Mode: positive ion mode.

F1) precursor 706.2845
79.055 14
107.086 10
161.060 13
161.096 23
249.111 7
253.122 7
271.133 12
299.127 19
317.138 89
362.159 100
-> Fragments with one fitting formula: 161.096 C11H13O+, 107.086 C8H11+, 79.055 C6H7+. Candidate ion formulas, none certain: C26H48N3O19+, score 0.09. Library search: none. Energy setting: 27.5.

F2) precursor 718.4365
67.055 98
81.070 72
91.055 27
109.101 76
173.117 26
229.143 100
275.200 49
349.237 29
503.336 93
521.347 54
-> Ion C36H64NO13+, likely [M+NH4]+ of C36H60O13; structure open. Estimated probability 0.75. Energy setting: 27.5.

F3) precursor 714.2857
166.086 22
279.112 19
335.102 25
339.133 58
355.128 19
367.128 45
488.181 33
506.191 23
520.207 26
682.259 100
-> Ion C35H44N3O13+, likely [M+H]+ of C35H43N3O13; structure open. Estimated probability 0.81. Energy setting: 27.5.

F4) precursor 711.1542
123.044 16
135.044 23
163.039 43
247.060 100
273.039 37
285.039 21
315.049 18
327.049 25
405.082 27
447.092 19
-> Ion C34H31O17+, likely [M+H]+ of C34H30O17; structure open. Estimated probability 0.77. Energy setting: 27.5.
Candidates for C34H30O17 [M+H]+, with the chance of each: O=c1c2cc(O)c(O)cc2oc2c(C3c4c(O)cc(O)cc4OC(c4ccc(O)c(O)c4)C3O)c(O)c(C3OC(CO)C(O)C(O)C3O)c(O)c12 (in silico) 10%; O=c1c2cc(O)c(O)cc2oc2c(C3c4ccc(O)cc4OC(c4cc(O)c(O)c(O)c4)C3O)c(O)c(C3OC(CO)C(O)C(O)C3O)c(O)c12 (in silico) 4%; other 86%

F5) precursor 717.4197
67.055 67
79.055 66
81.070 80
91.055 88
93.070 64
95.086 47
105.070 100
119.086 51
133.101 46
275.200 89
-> Fragments with one fitting formula: 105.070 C8H9+, 93.070 C7H9+, 91.055 C7H7+, 81.070 C6H9+, 79.055 C6H7+. Candidate ion formulas, none certain: C40H61O11+, score 0.80. The first would be C40H60O11 as [M+H]+. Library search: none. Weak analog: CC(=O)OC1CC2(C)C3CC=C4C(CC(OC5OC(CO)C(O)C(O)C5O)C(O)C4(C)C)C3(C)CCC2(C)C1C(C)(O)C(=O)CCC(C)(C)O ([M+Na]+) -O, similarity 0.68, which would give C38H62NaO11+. Energy setting: 27.5.

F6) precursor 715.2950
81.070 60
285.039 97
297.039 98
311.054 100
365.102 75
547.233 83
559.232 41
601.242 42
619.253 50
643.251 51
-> Ion formula probably C37H47O14+. Estimated probability 0.59. Energy setting: 27.5.

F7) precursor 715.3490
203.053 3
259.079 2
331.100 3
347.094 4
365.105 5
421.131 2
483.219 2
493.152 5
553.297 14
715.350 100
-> Losses from the precursor: C6H10O5 to 553.297. Ion C33H56NaO15+, likely [M+Na]+ of C33H56O15; structure open. Energy setting: 27.5.

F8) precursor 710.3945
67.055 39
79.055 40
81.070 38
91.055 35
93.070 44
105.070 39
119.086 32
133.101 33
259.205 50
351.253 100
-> Ion C33H60NO15+, likely [M+NH4]+ of C33H56O15; structure open. Estimated probability 0.79. Energy setting: 27.5.

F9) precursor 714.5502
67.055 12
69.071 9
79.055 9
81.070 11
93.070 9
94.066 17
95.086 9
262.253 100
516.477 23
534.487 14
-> Losses from the precursor: C6H12O6 to 534.487. Tentatively the lipid HexCer 34:2;O3 (C40H75NO9, [M+H]+). Estimated probability 0.61. Energy setting: 27.5.

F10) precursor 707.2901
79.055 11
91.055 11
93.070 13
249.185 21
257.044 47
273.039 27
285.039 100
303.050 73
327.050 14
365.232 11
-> Ion formula probably C35H47O15+. Estimated probability 0.59. Energy setting: 27.5.

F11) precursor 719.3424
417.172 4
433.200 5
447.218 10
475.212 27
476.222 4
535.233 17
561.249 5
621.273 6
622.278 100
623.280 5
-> Candidate ion formulas, none certain: C42H47N4O7+, score 0.18. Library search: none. Energy setting: 27.5.

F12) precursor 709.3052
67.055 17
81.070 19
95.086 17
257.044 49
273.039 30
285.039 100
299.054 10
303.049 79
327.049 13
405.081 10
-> Fragments with one fitting formula: 95.086 C7H11+, 81.070 C6H9+. No formula scored well. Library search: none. Energy setting: 27.5.

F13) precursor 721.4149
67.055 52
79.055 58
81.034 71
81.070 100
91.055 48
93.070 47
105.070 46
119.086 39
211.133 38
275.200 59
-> Ion C39H61O12+, likely [M+H]+ of C39H60O12; structure open. Estimated probability 0.75. Energy setting: 27.5.

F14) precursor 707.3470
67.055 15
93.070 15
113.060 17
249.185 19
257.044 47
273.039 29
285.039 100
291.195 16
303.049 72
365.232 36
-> Fragments with one fitting formula: 113.060 C6H9O2+, 93.070 C7H9+. Candidate ion formulas, none certain: C33H55O16+, score 0.87. The first would be C33H54O16 as [M+H]+. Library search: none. Energy setting: 27.5.

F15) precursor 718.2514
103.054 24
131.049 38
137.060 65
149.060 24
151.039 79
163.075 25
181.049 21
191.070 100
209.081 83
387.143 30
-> Fragments with one fitting formula: 151.039 C8H7O3+, 103.054 C8H7+. Candidate ion formulas, none certain: C29H45NNaO18+, score 0.15. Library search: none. Energy setting: 27.5.

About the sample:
Source given for the study: Bombax ceiba
MS platform: Q Exactive
Project: Reference metabolome of Bombax ceiba, several tissues, redundant spectra removed
